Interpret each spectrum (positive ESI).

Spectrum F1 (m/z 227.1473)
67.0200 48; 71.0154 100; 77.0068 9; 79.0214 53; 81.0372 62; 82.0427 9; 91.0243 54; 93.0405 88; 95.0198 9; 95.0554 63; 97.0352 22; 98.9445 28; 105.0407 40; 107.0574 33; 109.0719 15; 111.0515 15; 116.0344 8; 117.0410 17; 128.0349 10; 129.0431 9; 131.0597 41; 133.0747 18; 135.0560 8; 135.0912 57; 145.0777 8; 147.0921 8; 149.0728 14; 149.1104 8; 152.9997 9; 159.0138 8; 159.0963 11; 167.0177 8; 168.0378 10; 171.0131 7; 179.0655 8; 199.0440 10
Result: Not annotated. Elutes at 255 s.

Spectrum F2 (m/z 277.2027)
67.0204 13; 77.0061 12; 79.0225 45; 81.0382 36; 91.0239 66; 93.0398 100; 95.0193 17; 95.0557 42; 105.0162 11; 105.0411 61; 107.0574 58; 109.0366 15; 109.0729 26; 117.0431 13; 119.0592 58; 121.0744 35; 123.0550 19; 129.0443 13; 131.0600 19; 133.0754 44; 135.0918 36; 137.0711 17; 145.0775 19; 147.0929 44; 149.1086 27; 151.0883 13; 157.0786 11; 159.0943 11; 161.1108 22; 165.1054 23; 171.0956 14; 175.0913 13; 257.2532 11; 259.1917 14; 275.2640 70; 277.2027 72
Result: Mass differences fit H2O to 259.1917. Fragments with one fitting formula: 137.0711 C7H9N2O+, 135.0918 C8H11N2+, 133.0754 C8H9N2+, 131.0600 C8H7N2+. Elutes at 252 s.

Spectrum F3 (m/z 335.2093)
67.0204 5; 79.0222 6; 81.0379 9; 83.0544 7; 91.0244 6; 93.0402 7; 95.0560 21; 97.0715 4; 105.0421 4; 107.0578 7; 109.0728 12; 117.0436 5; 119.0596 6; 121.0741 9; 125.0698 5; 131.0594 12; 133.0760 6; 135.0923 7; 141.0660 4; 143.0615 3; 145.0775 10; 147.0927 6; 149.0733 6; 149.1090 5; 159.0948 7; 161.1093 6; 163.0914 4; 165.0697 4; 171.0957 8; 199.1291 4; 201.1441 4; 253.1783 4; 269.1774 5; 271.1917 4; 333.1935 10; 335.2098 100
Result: Mass differences fit CH2O2 + H2O to 271.1917. Fragments with one fitting formula: 141.0660 C6H9N2O2+, 133.0760 C8H9N2+, 119.0596 C7H7N2+. Elutes at 266 s.

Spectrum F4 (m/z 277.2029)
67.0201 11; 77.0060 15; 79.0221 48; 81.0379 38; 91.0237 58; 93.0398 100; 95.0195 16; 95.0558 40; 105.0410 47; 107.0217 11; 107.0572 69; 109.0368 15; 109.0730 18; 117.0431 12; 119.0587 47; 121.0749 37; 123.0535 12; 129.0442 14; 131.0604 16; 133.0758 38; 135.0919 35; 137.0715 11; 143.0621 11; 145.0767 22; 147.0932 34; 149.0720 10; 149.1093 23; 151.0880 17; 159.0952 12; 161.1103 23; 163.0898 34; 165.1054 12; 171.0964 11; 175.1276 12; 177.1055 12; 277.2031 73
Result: Fragments with one fitting formula: 135.0919 C8H11N2+, 133.0758 C8H9N2+, 131.0604 C8H7N2+. Elutes at 250 s.

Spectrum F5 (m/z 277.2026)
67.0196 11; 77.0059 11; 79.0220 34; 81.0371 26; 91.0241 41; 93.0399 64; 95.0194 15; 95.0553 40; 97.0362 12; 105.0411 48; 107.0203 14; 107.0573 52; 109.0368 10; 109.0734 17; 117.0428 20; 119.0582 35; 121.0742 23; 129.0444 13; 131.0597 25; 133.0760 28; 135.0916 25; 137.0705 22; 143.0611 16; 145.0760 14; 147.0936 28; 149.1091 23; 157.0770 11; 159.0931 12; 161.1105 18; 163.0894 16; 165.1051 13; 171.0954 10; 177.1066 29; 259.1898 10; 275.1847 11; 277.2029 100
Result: Fragments with one fitting formula: 145.0760 C9H9N2+, 135.0916 C8H11N2+, 133.0760 C8H9N2+, 131.0597 C8H7N2+. Elutes at 248 s.

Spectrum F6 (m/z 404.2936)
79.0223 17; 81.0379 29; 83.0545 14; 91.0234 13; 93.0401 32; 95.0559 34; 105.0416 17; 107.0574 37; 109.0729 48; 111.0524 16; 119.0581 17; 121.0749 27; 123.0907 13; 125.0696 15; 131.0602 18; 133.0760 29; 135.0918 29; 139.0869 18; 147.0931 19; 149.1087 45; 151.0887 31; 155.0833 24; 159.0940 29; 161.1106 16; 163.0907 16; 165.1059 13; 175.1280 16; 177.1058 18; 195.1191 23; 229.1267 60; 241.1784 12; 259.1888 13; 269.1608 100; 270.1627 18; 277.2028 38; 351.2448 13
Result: Fragments with one fitting formula: 139.0869 C7H11N2O+, 135.0918 C8H11N2+, 133.0760 C8H9N2+, 131.0602 C8H7N2+. Elutes at 265 s.

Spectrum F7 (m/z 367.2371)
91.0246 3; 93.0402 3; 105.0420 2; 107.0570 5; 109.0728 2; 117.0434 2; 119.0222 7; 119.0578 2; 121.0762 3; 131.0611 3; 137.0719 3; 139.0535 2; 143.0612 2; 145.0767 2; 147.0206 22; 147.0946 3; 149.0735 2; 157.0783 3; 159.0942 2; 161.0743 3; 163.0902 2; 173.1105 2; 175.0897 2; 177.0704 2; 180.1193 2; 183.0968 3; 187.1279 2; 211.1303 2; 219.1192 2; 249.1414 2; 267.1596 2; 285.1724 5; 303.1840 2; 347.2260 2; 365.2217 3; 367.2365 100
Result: Fragments with one fitting formula: 121.0762 C7H9N2+. Elutes at 248 s.

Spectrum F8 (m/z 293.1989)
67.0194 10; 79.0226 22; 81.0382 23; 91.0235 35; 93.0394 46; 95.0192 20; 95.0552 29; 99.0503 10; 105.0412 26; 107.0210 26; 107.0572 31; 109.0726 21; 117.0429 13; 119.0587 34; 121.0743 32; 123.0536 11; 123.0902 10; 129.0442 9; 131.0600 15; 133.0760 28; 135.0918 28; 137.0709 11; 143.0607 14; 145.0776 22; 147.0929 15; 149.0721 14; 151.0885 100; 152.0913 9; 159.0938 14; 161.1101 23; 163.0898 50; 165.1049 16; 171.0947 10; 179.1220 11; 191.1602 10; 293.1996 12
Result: Fragments with one fitting formula: 143.0607 C9H7N2+, 135.0918 C8H11N2+, 133.0760 C8H9N2+, 131.0600 C8H7N2+, 129.0442 C8H5N2+. Elutes at 265 s.

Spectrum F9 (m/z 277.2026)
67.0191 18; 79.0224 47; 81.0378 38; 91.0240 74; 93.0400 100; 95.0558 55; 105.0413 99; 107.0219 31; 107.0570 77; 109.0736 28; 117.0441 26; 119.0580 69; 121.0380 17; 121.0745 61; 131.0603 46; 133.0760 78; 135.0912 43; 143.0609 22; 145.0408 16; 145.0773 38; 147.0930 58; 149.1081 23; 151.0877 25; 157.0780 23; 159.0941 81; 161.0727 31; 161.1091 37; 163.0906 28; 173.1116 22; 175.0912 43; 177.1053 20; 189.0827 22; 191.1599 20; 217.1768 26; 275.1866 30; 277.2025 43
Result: Fragments with one fitting formula: 135.0912 C8H11N2+, 133.0760 C8H9N2+, 131.0603 C8H7N2+, 117.0441 C7H5N2+. Elutes at 263 s.

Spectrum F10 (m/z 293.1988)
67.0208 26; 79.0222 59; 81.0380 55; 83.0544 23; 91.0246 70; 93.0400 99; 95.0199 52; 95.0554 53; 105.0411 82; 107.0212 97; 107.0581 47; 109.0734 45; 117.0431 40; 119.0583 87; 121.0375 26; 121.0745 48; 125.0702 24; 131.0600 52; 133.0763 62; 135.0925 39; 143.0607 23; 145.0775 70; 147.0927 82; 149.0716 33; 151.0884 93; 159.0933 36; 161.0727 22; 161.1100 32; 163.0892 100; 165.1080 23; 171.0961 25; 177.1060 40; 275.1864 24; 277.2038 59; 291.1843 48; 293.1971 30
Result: Mass differences fit H2O to 275.1864. Fragments with one fitting formula: 143.0607 C9H7N2+, 133.0763 C8H9N2+, 131.0600 C8H7N2+. Elutes at 261 s.

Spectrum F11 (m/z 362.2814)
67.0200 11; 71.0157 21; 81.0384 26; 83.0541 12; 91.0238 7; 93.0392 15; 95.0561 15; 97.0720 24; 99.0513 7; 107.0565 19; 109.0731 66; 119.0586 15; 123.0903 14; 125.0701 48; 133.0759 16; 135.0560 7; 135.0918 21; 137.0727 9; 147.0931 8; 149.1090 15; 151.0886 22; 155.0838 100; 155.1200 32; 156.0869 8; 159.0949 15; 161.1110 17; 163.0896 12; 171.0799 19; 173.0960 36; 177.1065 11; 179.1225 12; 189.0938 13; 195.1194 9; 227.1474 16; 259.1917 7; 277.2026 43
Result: Fragments with one fitting formula: 135.0918 C8H11N2+, 133.0759 C8H9N2+. Elutes at 255 s.

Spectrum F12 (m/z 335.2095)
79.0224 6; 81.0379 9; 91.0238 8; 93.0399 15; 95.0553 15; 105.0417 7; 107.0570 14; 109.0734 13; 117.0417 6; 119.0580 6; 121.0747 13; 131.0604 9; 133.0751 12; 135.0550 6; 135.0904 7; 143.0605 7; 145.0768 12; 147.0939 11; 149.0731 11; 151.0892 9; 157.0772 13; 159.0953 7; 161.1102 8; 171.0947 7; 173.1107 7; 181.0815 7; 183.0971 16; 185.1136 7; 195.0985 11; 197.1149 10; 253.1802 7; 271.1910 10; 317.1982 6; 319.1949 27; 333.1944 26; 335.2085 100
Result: Mass differences fit H2O to 317.1982. Fragments with one fitting formula: 143.0605 C9H7N2+, 133.0751 C8H9N2+, 131.0604 C8H7N2+. Elutes at 261 s.

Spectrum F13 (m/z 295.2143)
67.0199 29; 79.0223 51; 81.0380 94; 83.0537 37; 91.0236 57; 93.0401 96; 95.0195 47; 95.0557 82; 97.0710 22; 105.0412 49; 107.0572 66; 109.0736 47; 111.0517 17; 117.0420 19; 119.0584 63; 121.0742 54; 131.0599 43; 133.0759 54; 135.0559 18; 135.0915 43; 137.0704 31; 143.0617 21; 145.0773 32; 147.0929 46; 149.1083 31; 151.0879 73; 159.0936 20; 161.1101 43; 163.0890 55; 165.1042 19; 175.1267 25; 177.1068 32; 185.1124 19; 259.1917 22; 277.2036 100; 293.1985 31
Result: Mass differences fit H2O to 277.2036, 2 H2O to 259.1917. Fragments with one fitting formula: 135.0915 C8H11N2+, 133.0759 C8H9N2+, 131.0599 C8H7N2+. Elutes at 249 s.

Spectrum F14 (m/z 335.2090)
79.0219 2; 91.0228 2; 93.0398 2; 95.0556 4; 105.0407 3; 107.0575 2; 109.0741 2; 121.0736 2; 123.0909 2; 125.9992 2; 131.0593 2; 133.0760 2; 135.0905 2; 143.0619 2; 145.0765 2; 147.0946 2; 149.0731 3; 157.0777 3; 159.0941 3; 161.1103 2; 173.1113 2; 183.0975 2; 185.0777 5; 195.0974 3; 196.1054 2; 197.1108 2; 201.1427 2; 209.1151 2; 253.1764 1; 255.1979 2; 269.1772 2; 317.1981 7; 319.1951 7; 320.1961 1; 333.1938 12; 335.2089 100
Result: Mass differences fit H2O to 317.1981. Fragments with one fitting formula: 133.0760 C8H9N2+, 123.0909 C7H11N2+. Elutes at 263 s.

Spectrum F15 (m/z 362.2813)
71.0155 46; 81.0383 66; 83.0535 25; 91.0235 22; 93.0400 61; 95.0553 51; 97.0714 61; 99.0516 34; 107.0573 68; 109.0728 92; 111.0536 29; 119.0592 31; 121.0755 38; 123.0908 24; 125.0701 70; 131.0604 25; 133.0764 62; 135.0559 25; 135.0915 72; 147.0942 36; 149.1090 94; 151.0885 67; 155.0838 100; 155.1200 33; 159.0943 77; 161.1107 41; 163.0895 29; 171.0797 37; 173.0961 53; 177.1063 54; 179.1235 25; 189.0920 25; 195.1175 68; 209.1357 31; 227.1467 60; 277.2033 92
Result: Fragments with one fitting formula: 135.0915 C8H11N2+, 133.0764 C8H9N2+, 131.0604 C8H7N2+, 121.0755 C7H9N2+. Elutes at 252 s.

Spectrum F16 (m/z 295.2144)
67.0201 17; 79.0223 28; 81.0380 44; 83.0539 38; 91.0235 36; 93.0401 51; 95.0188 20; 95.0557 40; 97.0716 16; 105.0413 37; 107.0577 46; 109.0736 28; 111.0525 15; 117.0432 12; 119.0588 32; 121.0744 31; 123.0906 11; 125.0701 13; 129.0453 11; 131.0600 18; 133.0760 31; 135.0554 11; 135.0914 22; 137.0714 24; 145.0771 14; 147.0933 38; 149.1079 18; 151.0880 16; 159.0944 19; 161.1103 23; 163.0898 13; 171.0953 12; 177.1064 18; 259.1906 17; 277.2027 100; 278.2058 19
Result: Mass differences fit H2O to 277.2027. Fragments with one fitting formula: 137.0714 C7H9N2O+, 135.0914 C8H11N2+, 133.0760 C8H9N2+, 131.0600 C8H7N2+. Elutes at 247 s.

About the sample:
Species: Amanita constricta
Mass spectrometer: impact HD
Run details: extract: methanol; setting: wild collected, mushroom festival, rural; material: mushroom fruiting body tissue
Data set: Mount Pisgah Mushrooms 2019 Samples
Keywords: Mushrooms, Mount Pisgah
Repository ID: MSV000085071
